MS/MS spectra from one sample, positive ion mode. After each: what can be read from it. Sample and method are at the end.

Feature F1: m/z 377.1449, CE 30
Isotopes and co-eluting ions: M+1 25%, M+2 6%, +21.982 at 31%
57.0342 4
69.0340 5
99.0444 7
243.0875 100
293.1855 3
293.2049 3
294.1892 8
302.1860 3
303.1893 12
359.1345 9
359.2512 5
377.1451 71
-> [M+H]+ of C17H20N4O6, probably Riboflavin, Cc1cc2nc3c(=O)[nH]c(=O)nc-3n(CC(O)C(O)C(O)CO)c2cc1C. Class: Pteridines and derivatives. Confidence 0.88. Elutes at 216 s.
Ranked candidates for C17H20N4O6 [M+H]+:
Riboflavin, Cc1cc2nc3c(=O)[nH]c(=O)nc-3n(CC(O)C(O)C(O)CO)c2cc1C (88%)
something else (12%)
Assigned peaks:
69.0340 = C4H5O+
99.0444 = C5H7O2+
359.1345 = C17H19N4O5+
377.1451 = precursor

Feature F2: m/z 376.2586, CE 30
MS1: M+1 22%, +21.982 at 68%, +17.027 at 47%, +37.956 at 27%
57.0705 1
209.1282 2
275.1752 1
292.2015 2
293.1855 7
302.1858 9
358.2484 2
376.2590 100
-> [M+H]+ of C21H33N3O3, probably CC(C)(C)C(=O)Nc1cc(NC(=O)C(C)(C)C)cc(NC(=O)C(C)(C)C)c1. Class: Benzene and substituted derivatives. Confidence 0.76. Elutes at 217 s.
Ranked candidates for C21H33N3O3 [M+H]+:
CC(C)(C)C(=O)Nc1cc(NC(=O)C(C)(C)C)cc(NC(=O)C(C)(C)C)c1 (76%)
something else (24%)
Assigned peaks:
57.0705 = C4H9+ from *C(C)(C)C
209.1282 = C11H17N2O2+
275.1752 = C16H23N2O2+ from *c1cc(NC(=O)C(C)(C)C)cc(NC(=O)C(C)(C)C)c1
292.2015 = C16H26N3O2+ from *Nc1cc(NC(=O)C(C)(C)C)cc(NC(=O)C(C)(C)C)c1
293.1855 = C16H25N2O3+
302.1858 = C17H24N3O2+
358.2484 = C21H32N3O2+
376.2590 = precursor

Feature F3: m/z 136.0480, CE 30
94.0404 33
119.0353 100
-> Ion formula C4H7N3NaO+; adduct and structure open. This ion alone may not settle the call. The spectrum may be mixed. Elutes at 218 s.

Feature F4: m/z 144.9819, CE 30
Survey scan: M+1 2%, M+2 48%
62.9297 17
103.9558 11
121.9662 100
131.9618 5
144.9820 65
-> Likely inorganic or metal-containing ion. Confidence 0.80. Elutes at 219 s.

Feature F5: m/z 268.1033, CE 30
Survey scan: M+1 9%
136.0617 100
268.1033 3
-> Best ion formula, uncertain: C10H14N5O4+. Confidence 0.85. Elutes at 219 s.
Ranked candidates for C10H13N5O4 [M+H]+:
Adenosine, Nc1ncnc2c1ncn2C1OC(CO)C(O)C1O (27%)
2-(hydroxymethyl)-5-(2-imino-1H-purin-9-yl)oxolane-3,4-diol, N=c1nc2c(c[nH]1)ncn2C1OC(CO)C(O)C1O (5%)
something else (68%)
Assigned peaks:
136.0617 = C5H6N5+
268.1033 = precursor

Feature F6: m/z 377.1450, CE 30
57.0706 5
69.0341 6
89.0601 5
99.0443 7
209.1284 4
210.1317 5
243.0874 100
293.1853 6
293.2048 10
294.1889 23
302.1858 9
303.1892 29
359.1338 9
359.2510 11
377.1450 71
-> [M+H]+ of C17H20N4O6, probably Riboflavin, Cc1cc2nc3c(=O)[nH]c(=O)nc-3n(CC(O)C(O)C(O)CO)c2cc1C. Class: Pteridines and derivatives. Confidence 0.88. The spectrum may be mixed. Elutes at 220 s.
Ranked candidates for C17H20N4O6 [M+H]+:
Riboflavin, Cc1cc2nc3c(=O)[nH]c(=O)nc-3n(CC(O)C(O)C(O)CO)c2cc1C (88%)
something else (12%)
Assigned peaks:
57.0706 = C4H9+
69.0341 = C4H5O+
89.0601 = C4H9O2+
99.0443 = C5H7O2+
377.1450 = precursor

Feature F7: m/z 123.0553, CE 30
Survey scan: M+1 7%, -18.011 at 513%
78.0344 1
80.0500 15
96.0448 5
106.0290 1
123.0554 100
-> [M+H]+ of C6H6N2O; probably Nicotinamide, NC(=O)c1cccnc1 or a near isomer. Class: Pyridines and derivatives. Confidence 0.73. Elutes at 220 s.
Ranked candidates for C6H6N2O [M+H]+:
Nicotinamide, NC(=O)c1cccnc1 (45%)
something else (55%)
Assigned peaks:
78.0344 = C5H4N+
80.0500 = C5H6N+
96.0448 = C5H6NO+
106.0290 = C6H4NO+
123.0554 = precursor

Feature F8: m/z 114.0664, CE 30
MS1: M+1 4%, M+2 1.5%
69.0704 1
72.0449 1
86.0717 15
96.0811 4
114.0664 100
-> Likely formula C4H7N3O ([M+H]+, ion C4H8N3O+). Confidence 0.89. Elutes at 220 s.
Ranked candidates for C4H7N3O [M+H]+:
Creatinine, Cn1cc(O)nc1N (24%)
something else (76%)
Assigned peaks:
72.0449 = C3H6NO+
86.0717 = C3H8N3+
114.0664 = precursor

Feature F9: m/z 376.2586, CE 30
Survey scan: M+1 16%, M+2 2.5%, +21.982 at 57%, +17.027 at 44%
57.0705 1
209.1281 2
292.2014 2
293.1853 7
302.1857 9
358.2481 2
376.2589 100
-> [M+H]+ of C21H33N3O3, probably CC(C)(C)C(=O)Nc1cc(NC(=O)C(C)(C)C)cc(NC(=O)C(C)(C)C)c1. Class: Benzene and substituted derivatives. Confidence 0.76. Elutes at 221 s.
Ranked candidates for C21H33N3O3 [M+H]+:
CC(C)(C)C(=O)Nc1cc(NC(=O)C(C)(C)C)cc(NC(=O)C(C)(C)C)c1 (76%)
something else (24%)
Assigned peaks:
57.0705 = C4H9+ from *C(C)(C)C
209.1281 = C11H17N2O2+
292.2014 = C16H26N3O2+ from *Nc1cc(NC(=O)C(C)(C)C)cc(NC(=O)C(C)(C)C)c1
293.1853 = C16H25N2O3+
302.1857 = C17H24N3O2+
376.2589 = precursor

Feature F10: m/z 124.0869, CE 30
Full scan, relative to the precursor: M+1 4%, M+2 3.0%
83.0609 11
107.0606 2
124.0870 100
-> Ion formula C6H10N3+; adduct and structure open. This scan alone may not settle the call. Confidence 0.98. Elutes at 222 s.
Assigned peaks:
83.0609 = C4H7N2+
107.0606 = C6H7N2+
124.0870 = precursor

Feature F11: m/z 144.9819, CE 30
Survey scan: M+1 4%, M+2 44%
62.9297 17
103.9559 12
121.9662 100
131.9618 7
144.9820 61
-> Likely inorganic or metal-containing ion. Confidence 0.80. Elutes at 222 s.

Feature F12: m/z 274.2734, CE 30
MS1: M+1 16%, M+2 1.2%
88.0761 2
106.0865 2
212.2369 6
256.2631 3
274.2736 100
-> Likely formula C16H35NO2 ([M+H]+, ion C16H36NO2+). Confidence 0.75. Elutes at 223 s.
Ranked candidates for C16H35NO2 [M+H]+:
Lauryldiethanolamine, CCCCCCCCCCCCN(CCO)CCO (32%)
something else (68%)
Assigned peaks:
88.0761 = C4H10NO+
106.0865 = C4H12NO2+
212.2369 = C14H30N+
256.2631 = C16H34NO+
274.2736 = precursor

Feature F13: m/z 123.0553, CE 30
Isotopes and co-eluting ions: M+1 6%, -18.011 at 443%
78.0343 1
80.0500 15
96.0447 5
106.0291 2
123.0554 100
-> [M+H]+ of C6H6N2O; probably Nicotinamide, NC(=O)c1cccnc1 or a near isomer. Class: Pyridines and derivatives. Confidence 0.73. Elutes at 224 s.
Ranked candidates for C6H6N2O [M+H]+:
Nicotinamide, NC(=O)c1cccnc1 (45%)
something else (55%)
Assigned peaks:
78.0343 = C5H4N+
80.0500 = C5H6N+
96.0447 = C5H6NO+
106.0291 = C6H4NO+
123.0554 = precursor

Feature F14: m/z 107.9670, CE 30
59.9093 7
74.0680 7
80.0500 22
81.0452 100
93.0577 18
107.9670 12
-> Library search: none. No formula scored well. Elutes at 224 s.

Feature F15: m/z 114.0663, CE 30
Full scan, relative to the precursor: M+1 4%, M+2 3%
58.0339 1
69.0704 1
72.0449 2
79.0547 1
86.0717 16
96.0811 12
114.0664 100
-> [M+H]+ of C4H7N3O, probably Creatinine, CN1CC(=O)NC1=N. Confidence 0.76. Elutes at 224 s.
Ranked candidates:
Creatinine, CN1CC(=O)NC1=N as [M+H]+ (76%)
Creatine, CN(CC(=O)O)C(=N)N as [M+H-H2O]+ (5%)
something else (19%)
Assigned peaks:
72.0449 = C3H6NO+
86.0717 = C3H8N3+
114.0664 = precursor

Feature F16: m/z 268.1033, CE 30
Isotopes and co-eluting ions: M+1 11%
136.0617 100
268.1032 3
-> Best ion formula, uncertain: C10H14N5O4+. Confidence 0.90. Elutes at 226 s.
Ranked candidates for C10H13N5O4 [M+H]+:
2-(hydroxymethyl)-5-(2-imino-1H-purin-9-yl)oxolane-3,4-diol, N=c1nc2c(c[nH]1)ncn2C1OC(CO)C(O)C1O (11%)
Adenosine, Nc1ncnc2c1ncn2C1OC(CO)C(O)C1O (7%)
Nc1nncc2c1ncn2C1OC(CO)C(O)C1O (4%)
something else (78%)
Assigned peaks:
136.0617 = C5H6N5+
268.1032 = precursor

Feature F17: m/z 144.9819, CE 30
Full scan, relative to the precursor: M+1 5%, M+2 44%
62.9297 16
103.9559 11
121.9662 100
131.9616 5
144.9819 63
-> Likely inorganic or metal-containing ion. Confidence 0.80. Elutes at 227 s.

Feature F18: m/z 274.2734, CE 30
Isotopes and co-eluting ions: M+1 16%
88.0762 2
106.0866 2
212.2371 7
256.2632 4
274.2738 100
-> Tentatively Lauryldiethanolamine, CCCCCCCCCCCCN(CCO)CCO or a related isomer (C16H35NO2, [M+H]+). Class: Organonitrogen compounds. Confidence 0.69. Elutes at 227 s.
Ranked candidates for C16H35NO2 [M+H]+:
Lauryldiethanolamine, CCCCCCCCCCCCN(CCO)CCO (69%)
something else (31%)
Assigned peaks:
88.0762 = C4H10NO+
106.0866 = C4H12NO2+
212.2371 = C14H30N+
256.2632 = C16H34NO+
274.2738 = precursor

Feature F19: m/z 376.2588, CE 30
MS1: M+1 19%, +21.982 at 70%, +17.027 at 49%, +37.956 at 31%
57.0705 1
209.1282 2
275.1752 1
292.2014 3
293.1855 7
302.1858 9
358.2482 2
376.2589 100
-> [M+H]+ of C21H33N3O3, probably CC(C)(C)C(=O)Nc1cc(NC(=O)C(C)(C)C)cc(NC(=O)C(C)(C)C)c1. Class: Benzene and substituted derivatives. Confidence 0.76. Elutes at 228 s.
Ranked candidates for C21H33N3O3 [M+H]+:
CC(C)(C)C(=O)Nc1cc(NC(=O)C(C)(C)C)cc(NC(=O)C(C)(C)C)c1 (76%)
something else (24%)
Assigned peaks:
57.0705 = C4H9+ from *C(C)(C)C
209.1282 = C11H17N2O2+
275.1752 = C16H23N2O2+ from *c1cc(NC(=O)C(C)(C)C)cc(NC(=O)C(C)(C)C)c1
292.2014 = C16H26N3O2+ from *Nc1cc(NC(=O)C(C)(C)C)cc(NC(=O)C(C)(C)C)c1
293.1855 = C16H25N2O3+
302.1858 = C17H24N3O2+
358.2482 = C21H32N3O2+
376.2589 = precursor

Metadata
Species: Mus musculus
Mass spectrometer: Thermo Q Exactive HF-X Orbitrap
This injection: treatment: fed (control); method: HILIC positive mode; extract: acetonitrile/methanol/water 4/4/2; material: Liver; genotype: wild type; chromatography: HILIC; Merck ZIC-HILIC (2.1x100 mm, 3.5 μm)
Dataset: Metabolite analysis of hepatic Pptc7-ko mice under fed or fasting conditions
